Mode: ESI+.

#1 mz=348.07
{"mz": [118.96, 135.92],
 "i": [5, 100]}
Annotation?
Likely inorganic or metal-containing ion.

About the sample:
Acquired on: LTQ-FT
